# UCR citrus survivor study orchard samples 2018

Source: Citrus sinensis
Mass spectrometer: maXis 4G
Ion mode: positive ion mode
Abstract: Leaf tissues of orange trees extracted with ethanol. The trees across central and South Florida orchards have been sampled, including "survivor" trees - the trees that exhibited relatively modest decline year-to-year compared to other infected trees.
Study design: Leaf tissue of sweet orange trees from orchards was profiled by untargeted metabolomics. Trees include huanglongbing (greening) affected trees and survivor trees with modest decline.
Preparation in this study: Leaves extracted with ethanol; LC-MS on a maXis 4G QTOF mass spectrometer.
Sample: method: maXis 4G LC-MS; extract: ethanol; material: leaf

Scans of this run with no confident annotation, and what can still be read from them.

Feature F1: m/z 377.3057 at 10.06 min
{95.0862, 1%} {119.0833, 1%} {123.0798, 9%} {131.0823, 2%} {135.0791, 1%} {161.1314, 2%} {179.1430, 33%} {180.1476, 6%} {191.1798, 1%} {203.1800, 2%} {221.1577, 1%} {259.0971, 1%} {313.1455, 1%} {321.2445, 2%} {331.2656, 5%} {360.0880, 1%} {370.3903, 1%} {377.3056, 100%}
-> Composition C24H41O3+; not identified further. This scan alone may not settle the call. Confidence 0.97.
Assigned peaks: 123.0798: C8H11O+ | 161.1314: C12H17+ | 179.1430: C12H19O+ | 203.1800: C15H23+ | 377.3056: C24H41O3+ precursor

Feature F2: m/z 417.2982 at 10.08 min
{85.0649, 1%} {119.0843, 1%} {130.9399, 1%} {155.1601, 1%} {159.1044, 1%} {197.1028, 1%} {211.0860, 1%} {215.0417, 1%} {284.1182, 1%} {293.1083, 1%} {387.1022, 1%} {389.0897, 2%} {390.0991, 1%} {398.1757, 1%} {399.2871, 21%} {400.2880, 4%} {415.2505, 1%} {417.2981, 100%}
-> Best ion formula, uncertain: C24H42NaO4+. This scan alone may not settle the call. Confidence 0.89.
Assigned peaks: 85.0649: C5H9O+ | 119.0843: C9H11+ | 399.2871: C24H40NaO3+ loss of H2O | 417.2981: C24H42NaO4+ precursor

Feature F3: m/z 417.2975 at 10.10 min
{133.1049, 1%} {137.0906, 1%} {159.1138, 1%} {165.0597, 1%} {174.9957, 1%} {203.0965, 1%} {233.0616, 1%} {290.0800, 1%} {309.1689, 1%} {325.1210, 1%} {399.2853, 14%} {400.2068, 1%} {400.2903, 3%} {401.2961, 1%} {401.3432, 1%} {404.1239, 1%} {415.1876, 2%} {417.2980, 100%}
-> Best ion formula, uncertain: C24H42NaO4+. Confidence 0.59.
Assigned peaks: 399.2853: C24H40NaO3+ loss of H2O | 417.2980: C24H42NaO4+ precursor

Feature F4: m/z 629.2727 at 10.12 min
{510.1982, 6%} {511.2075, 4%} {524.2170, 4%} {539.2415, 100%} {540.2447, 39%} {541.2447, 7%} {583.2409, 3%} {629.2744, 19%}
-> C36H38N4NaO5+; most likely C36H38N4O5 as [M+Na]+. No structure assigned. Confidence 0.74.
Assigned peaks: 510.1982: C28H29N3NaO5+ | 629.2744: C36H38N4NaO5+ precursor

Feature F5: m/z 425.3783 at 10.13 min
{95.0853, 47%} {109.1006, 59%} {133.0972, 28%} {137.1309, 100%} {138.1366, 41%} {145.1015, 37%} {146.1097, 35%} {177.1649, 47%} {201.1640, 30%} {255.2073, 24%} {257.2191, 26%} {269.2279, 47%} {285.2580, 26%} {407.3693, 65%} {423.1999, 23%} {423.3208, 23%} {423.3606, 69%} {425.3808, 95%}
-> By mass alone: 133.0972 C5H13N2O2+, 109.1006 C8H13+, 95.0853 C7H11+. Formula: undetermined. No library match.

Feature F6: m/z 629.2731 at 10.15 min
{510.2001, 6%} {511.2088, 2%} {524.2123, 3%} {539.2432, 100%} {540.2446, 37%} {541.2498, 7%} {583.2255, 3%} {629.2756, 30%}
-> C36H38N4NaO5+; most likely C36H38N4O5 as [M+Na]+. No structure assigned. Confidence 0.74.
Assigned peaks: 539.2432: C35H31N4O2+ loss of CH7NaO3 | 629.2756: C36H38N4NaO5+ precursor

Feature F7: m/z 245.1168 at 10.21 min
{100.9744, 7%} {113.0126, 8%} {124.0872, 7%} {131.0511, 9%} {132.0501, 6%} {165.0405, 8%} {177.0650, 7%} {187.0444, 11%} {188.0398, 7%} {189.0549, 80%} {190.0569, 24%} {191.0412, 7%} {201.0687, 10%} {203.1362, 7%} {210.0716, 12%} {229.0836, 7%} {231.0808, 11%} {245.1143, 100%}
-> Precursor loses C4H8 to 189.0549. By mass alone: 124.0872 C6H10N3+. Formula: undetermined. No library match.

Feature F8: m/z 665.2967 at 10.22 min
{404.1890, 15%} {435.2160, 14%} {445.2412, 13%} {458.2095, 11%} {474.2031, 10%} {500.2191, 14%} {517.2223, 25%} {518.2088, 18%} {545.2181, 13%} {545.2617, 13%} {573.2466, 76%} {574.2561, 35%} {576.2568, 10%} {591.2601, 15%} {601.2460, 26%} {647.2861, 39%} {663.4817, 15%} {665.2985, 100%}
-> Best ion formula, uncertain: C38H41N4O7+. Confidence 0.57.
Assigned peaks: 545.2181: C33H29N4O4+ | 573.2466: C32H35N3O7+• | 576.2568: C31H36N4O7+• | 591.2601: C35H35N4O5+ loss of C3H6O2 | 647.2861: C38H39N4O6+ loss of H2O | 665.2985: C38H41N4O7+ precursor
Candidates for C38H40N4O7 [M+H]+, with the chance of each: NCC(=O)N1CCC23c4c5ccc(O)c4OC2c2[nH]c4c(c2CC3(O)C1C5)CC1(O)C2Cc3ccc(O)c5c3C1(CCN2CC1CC1)C4O5 0.14 | not listed 0.86

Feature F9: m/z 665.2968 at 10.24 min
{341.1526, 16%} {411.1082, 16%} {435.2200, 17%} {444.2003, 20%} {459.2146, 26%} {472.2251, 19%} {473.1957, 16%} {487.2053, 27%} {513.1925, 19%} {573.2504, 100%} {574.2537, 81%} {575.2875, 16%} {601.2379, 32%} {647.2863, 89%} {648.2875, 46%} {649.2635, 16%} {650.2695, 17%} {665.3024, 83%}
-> Precursor loses H2O to 647.2863. Tentative formulas, best first: C36H43F2N4O4S+ (score 0.50, explains 89%). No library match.

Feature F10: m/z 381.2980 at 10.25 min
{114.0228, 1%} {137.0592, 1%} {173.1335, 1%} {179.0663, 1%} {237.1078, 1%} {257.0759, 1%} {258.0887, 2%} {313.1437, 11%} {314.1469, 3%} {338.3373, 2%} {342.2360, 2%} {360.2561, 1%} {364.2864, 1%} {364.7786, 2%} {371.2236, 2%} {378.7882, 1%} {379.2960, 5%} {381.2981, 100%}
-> Composition C21H42NaO4+; not identified further. This ion alone may not settle the call.

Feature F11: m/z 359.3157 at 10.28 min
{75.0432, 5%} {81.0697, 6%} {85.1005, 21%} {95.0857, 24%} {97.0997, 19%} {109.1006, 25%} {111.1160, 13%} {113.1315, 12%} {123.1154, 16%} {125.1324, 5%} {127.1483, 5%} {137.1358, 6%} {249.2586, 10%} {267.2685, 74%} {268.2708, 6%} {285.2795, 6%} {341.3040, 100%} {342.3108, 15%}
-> Likely the lipid MG 18:0 (C21H42O4, [M+H]+). Confidence 0.76.
Assigned peaks: 75.0432: C3H7O2+ | 81.0697: C6H9+ | 85.1005: C6H13+ | 95.0857: C7H11+ | 109.1006: C8H13+ | 111.1160: C8H15+ | 113.1315: C8H17+ | 125.1324: C9H17+ | 127.1483: C9H19+ | 267.2685: C18H35O+ loss of C3H8O3 | 341.3040: C21H41O3+ loss of H2O

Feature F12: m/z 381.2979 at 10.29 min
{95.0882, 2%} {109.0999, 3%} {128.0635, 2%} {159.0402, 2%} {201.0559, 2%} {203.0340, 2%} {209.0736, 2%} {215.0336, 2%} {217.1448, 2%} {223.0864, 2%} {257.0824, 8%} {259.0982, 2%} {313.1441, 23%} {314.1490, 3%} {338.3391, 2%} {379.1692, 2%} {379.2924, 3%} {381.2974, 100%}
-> Composition C21H42NaO4+; not identified further. This ion alone may not settle the call.

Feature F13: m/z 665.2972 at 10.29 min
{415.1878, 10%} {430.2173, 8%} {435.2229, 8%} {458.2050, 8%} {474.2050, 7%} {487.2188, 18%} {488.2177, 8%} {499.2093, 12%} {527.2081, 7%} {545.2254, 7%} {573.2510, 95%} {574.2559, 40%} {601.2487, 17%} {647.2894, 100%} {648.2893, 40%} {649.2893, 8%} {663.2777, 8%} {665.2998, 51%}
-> Best ion formula, uncertain: C38H41N4O7+. Confidence 0.51.
Assigned peaks: 435.2229: C21H31N4O6+ | 474.2050: C32H28NO3+ | 487.2188: C24H31N4O7+ | 488.2177: C28H30N3O5+ | 573.2510: C37H35NO5+• | 665.2998: C38H41N4O7+ precursor

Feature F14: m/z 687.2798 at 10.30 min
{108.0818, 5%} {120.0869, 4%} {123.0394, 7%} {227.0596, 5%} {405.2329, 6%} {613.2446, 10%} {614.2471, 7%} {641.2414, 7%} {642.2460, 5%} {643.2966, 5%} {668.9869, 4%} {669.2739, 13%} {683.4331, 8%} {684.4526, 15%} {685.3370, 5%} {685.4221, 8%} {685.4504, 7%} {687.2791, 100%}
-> Best ion formula, uncertain: C38H40N4NaO7+. This ion alone may not settle the call.

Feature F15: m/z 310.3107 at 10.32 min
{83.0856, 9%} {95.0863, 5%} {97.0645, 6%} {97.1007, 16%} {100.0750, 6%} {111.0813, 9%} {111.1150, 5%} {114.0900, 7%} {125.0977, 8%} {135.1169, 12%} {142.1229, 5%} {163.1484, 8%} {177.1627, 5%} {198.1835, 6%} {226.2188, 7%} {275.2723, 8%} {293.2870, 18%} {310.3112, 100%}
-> Composition C20H40NO+; not identified further.
